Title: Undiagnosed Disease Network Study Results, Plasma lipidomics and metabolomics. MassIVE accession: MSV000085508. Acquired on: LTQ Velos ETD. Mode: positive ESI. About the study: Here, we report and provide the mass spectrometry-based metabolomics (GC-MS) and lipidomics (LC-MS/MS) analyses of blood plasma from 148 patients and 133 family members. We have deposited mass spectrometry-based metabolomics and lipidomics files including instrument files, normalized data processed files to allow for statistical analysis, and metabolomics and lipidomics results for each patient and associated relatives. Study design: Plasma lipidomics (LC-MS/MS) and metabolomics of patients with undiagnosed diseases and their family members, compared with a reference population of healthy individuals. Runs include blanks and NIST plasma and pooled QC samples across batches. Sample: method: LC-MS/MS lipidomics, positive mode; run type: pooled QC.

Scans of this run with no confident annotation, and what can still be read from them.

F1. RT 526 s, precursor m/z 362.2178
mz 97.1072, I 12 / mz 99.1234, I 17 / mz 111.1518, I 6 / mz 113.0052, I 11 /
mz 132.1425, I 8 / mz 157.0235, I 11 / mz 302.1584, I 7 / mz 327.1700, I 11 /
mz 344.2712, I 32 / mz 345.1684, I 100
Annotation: Ion formula C17H32NO7+; adduct and structure open. This scan alone may not settle the call.

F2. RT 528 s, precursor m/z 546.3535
mz 104.1070, I 2 / mz 146.9822, I 100, annotation C2H5NaO4P+ / mz 341.3060, I 68, annotation C21H41O3+ / mz 363.2881, I 3 /
mz 487.2805, I 93, annotation C23H45NaO7P+ (loss of C3H9N) / mz 546.3550, I 18, annotation C26H54NNaO7P+ (precursor)
Annotation: Probably LPC 18:0, C26H54NO7P, as [M+Na]+. Confidence 0.74.

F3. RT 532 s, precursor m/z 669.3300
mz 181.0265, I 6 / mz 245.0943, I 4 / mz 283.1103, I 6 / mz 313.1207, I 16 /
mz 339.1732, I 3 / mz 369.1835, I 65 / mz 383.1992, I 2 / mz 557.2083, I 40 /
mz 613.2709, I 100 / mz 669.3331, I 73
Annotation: Ranked ion formulas (unconfirmed): C41H46N2NaO5+ (score 0.39, explains 100%).

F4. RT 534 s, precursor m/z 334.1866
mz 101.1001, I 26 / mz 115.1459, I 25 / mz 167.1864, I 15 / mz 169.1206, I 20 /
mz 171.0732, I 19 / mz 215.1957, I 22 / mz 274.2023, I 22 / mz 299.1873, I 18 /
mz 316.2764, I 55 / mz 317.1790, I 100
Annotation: Ion formula probably C15H28NO7+. This scan alone may not settle the call.

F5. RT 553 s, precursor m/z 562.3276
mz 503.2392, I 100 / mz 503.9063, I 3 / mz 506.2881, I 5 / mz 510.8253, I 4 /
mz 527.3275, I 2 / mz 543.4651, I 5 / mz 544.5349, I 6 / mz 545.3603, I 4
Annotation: Ion formula C26H54KNO7P+; adduct and structure open. This scan alone may not settle the call.

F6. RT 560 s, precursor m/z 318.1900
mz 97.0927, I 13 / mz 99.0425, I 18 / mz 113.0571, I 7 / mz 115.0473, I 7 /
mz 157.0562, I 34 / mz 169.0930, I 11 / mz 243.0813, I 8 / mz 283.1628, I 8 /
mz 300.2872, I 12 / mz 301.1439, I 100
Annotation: Ion formula C15H28NO6+; adduct and structure open. This scan alone may not settle the call. Some main peaks are unassigned, so the spectrum may be mixed.

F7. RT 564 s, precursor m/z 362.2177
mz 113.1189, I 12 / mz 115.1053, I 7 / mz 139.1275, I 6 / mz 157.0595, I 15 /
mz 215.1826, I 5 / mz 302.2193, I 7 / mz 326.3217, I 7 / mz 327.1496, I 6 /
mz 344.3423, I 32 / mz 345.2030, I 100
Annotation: Ion formula C17H32NO7+; adduct and structure open. This scan alone may not settle the call.

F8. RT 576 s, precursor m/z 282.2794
mz 135.1111, I 3 / mz 149.1350, I 4 / mz 163.1757, I 4 / mz 170.1953, I 3 /
mz 177.1612, I 3 / mz 198.1968, I 4 / mz 212.2048, I 4 / mz 247.2576, I 56 /
mz 265.2544, I 100, annotation C18H33O+ (loss of NH3) / mz 282.2767, I 18, annotation C18H36NO+ (precursor)
Annotation: Ion formula C18H36NO+; adduct and structure open. This scan alone may not settle the call. Confidence 0.98.
